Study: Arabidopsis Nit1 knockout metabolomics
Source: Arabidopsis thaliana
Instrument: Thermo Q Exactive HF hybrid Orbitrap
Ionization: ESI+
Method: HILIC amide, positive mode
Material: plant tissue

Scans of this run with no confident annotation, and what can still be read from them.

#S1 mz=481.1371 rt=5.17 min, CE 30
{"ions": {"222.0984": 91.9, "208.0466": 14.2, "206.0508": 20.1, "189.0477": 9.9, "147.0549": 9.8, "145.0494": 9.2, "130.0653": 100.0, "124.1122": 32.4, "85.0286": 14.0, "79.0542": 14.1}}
Small ions: 147.0549 C8H7N2O+, 145.0494 C6H9O4+, 130.0653 C9H8N+, 124.1122 C8H14N+, 85.0286 C4H5O2+, 79.0542 C6H7+. Possible markers: 130.0653 (indole methylene). No formula scored well. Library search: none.

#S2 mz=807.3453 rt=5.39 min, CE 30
{"ions": {"775.3183": [41.4, "C40H47N4O12+ loss of CH4O"], "652.2496": [24.9, "C33H38N3O11+ loss of C8H13NO2"], "613.2657": 100.0, "490.1973": [52.6, "C27H28N3O6+"], "460.1869": [31.7, "C26H26N3O5+"], "448.1862": [27.7, "C25H26N3O5+"], "337.1183": [80.2, "C19H17N2O4+"], "325.1182": [31.7, "C18H17N2O4+"], "204.0658": [27.7, "C11H10NO3+"], "166.0863": [41.7, "C9H12NO2+"]}}
Tentatively C=CC1=C(C)C(Cc2[nH]c(C3c4[nH]c(Cc5[nH]c(C=O)c(C)c5CCOC5OC(CO)C(O)C(O)C5O)c(C)c4C(=O)C3C(=O)OC)c(CCC(=O)O)c2C)NC1=O or a related isomer (C41H50N4O13, [M+H]+). Class: Tetrapyrroles and derivatives.
Possible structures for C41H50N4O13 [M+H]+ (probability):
  C=CC1=C(C)C(Cc2[nH]c(C3c4[nH]c(Cc5[nH]c(C=O)c(C)c5CCOC5OC(CO)C(O)C(O)C5O)c(C)c4C(=O)C3C(=O)OC)c(CCC(=O)O)c2C)NC1=O: 52%
  not listed: 48%

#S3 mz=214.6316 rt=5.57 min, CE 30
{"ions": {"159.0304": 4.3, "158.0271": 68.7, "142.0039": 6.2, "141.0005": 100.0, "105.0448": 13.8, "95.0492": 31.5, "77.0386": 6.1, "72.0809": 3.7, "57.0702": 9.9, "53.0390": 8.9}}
No formula scored well. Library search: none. The spectrum may be mixed.

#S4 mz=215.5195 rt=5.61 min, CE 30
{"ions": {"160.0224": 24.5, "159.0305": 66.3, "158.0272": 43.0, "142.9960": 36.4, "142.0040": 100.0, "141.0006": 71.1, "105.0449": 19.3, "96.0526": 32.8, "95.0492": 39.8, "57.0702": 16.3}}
No formula scored well. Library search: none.

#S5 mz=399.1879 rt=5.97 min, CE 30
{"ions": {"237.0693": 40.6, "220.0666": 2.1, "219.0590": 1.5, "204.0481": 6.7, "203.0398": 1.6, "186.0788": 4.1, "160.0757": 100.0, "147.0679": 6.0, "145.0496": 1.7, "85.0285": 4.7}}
Ion C16H32NO8S+, likely [M+H]+ of C16H31NO8S; structure open. The selected precursor is its M+1 isotope peak. The spectrum may be mixed.

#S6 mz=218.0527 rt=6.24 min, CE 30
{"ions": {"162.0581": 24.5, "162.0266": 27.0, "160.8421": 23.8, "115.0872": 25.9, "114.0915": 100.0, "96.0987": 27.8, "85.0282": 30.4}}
Small ions: 85.0282 C4H5O2+. No formula scored well. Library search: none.

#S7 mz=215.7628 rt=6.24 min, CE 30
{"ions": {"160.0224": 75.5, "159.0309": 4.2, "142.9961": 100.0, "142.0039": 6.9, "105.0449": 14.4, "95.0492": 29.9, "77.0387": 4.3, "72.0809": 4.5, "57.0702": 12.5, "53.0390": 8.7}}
No formula scored well. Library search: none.

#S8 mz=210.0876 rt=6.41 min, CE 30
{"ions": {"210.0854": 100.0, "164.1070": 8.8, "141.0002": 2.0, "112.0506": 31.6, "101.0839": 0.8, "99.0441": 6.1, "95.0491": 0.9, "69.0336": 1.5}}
Candidate ion formulas, none certain: C9H12N3O3+ (72% of fragment height). Under C9H12N3O3+: peaks explained: 112.0506 C4H6N3O+, 99.0441 C5H7O2+, 69.0336 C4H5O+. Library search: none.

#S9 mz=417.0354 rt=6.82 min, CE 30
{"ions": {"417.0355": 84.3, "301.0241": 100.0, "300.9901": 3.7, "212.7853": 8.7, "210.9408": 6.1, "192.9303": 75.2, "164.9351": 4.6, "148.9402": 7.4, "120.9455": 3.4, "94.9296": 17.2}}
Likely inorganic or metal-containing ion.

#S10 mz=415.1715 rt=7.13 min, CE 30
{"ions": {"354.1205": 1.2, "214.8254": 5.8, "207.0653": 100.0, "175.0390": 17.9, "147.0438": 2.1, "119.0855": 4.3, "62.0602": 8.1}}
Candidate ion formulas, none certain: C18H27N2O9+ (86% of fragment height). Under C18H27N2O9+: fragment formulas: 207.0653 C11H11O4+, 175.0390 C10H7O3+, 119.0855 C9H11+, 62.0602 C2H8NO+. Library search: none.

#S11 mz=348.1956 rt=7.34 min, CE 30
{"ions": {"348.1955": [100.0, "C15H30N3O4S+ precursor"], "331.1688": [14.2, "C15H27N2O4S+ loss of NH3"], "330.1850": [9.3, "C15H28N3O3S+ loss of H2O"], "284.1971": [54.3, "C14H26N3O3+ loss of CH4OS"], "267.1705": [15.9, "C14H23N2O3+ loss of CH7NOS"], "220.1368": [19.9, "C10H22NO2S+ loss of C5H8N2O2"], "203.1102": [39.1, "C10H19O2S+ loss of C5H11N3O2"], "202.1263": [13.7, "C10H20NOS+ loss of C5H10N2O3"], "130.0500": [19.9, "C5H8NO3+"], "84.0446": [10.0, "C4H6NO+"]}}
Ion C15H30N3O4S+, likely [M+H]+ of C15H29N3O4S; structure open.

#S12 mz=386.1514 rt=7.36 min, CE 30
{"ions": {"386.1513": [100.0, "C15H29KN3O4S+ precursor"], "371.1241": 1.3, "369.1251": [23.8, "C15H26KN2O4S+ loss of NH3"], "368.1405": [9.5, "C15H27KN3O3S+ loss of H2O"], "342.1615": [18.4, "C14H29KN3O2S+ loss of CO2"], "322.1533": [16.7, "C14H25KN3O3+ loss of CH4OS"], "278.1628": [3.1, "C13H25KN3O+ loss of C2H4O3S"], "240.0822": [14.0, "C10H19KNOS+ loss of C5H10N2O3"], "220.0520": 1.7, "96.9926": [1.8, "C4HO3+"]}}
Ion C15H29KN3O4S+, likely [M+K]+ of C15H29N3O4S; structure open. This ion alone may not settle the call.

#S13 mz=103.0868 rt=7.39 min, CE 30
{"ions": {"103.0863": [1.0, "C4H11N2O+ precursor"], "86.0602": [100.0, "C4H8NO+ loss of NH3"], "69.0336": 2.3}}
Likely Gabamide, NCCCC(N)=O (C4H10N2O, [M+H]+). Class: Carboxylic acids and derivatives.
Possible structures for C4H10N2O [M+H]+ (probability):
  Gabamide, NCCCC(N)=O: 79%
  not listed: 21%

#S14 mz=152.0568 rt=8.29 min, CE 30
{"ions": {"152.0567": [100.0, "C5H6N5O+ precursor"], "135.0302": [1.4, "C5H3N4O+ loss of NH3"], "134.0601": 0.7, "128.0455": 1.5, "110.0350": [1.5, "C4H4N3O+ loss of CH2N2"], "109.0509": [0.6, "C4H5N4+ loss of HNCO"], "88.0394": 1.1}}
Ion formula C5H6N5O+; adduct and structure open. Class: Imidazopyrimidines.

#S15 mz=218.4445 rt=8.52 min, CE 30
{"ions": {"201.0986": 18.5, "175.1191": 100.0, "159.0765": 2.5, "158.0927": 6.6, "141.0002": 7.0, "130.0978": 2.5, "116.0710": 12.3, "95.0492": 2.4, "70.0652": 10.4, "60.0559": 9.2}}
No formula scored well. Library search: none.

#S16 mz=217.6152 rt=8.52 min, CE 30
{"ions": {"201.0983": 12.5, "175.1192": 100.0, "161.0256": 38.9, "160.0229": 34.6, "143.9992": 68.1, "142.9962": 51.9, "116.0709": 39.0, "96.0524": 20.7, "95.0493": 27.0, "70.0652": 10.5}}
No formula scored well. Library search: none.

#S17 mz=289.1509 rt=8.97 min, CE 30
{"ions": {"289.1506": [100.0, "C11H21N4O5+ precursor"], "272.1972": 19.1, "227.1504": [16.5, "C10H19N4O2+ loss of CH2O3"], "218.1502": [10.2, "C9H20N3O3+ loss of C2HNO2"], "183.1129": [18.5, "C9H15N2O2+ loss of C2H6N2O3"], "168.1021": [7.6, "C9H14NO2+ loss of C2H7N3O3"], "114.1027": [9.1, "C5H12N3+ loss of C6H9NO5"], "112.0871": [12.8, "C5H10N3+ loss of C6H11NO5"], "72.0809": [28.9, "C4H10N+"], "70.0653": [32.4, "C4H8N+"]}}
Ion C11H21N4O5+, likely [M+H]+ of C11H20N4O5; structure open.

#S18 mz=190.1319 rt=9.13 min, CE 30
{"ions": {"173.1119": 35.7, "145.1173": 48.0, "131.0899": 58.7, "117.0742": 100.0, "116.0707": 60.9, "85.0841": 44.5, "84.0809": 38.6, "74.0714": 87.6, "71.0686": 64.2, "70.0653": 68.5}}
Small ions: 116.0707 C5H10NO2+, 84.0809 C5H10N+, 74.0714 C2H8N3+, 70.0653 C4H8N+. Possible markers: 84.0809 (lysine or pipecolate immonium), 70.0653 (proline immonium). No formula scored well. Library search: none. The spectrum may be mixed.

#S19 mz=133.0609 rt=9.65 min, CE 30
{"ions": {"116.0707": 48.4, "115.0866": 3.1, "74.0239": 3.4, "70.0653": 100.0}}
Ion C4H9N2O3+, likely [M+H]+ of C4H8N2O3; structure open. The spectrum may be mixed.

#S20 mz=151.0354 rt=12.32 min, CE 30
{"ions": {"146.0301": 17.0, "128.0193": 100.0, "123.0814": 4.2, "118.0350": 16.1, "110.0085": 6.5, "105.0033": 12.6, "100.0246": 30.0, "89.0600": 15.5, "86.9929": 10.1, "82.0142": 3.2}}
Likely magnesium adduct ion: MgC5H7N2O2+.

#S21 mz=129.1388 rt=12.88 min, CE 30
{"ions": {"129.1388": [49.0, "C7H17N2+ precursor"], "112.1121": [100.0, "C7H14N+ loss of NH3"], "101.0421": 10.3, "87.0263": 10.4, "84.0808": [32.2, "C5H10N+ loss of C2H7N"], "83.0604": 51.9, "81.0336": 9.2, "61.0109": 91.7, "58.0654": [27.3, "C3H8N+ loss of C4H9N"], "57.0450": [12.5, "C2H5N2+ loss of C5H12"]}}
Ion C7H17N2+, likely [M+H]+ of C7H16N2; structure open. This scan alone may not settle the call. The spectrum may be mixed.

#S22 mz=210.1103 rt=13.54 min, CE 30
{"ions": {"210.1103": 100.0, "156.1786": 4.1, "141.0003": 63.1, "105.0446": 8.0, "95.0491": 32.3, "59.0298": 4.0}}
Ion formula C9H17NNaO3+; adduct and structure open. This ion alone may not settle the call.
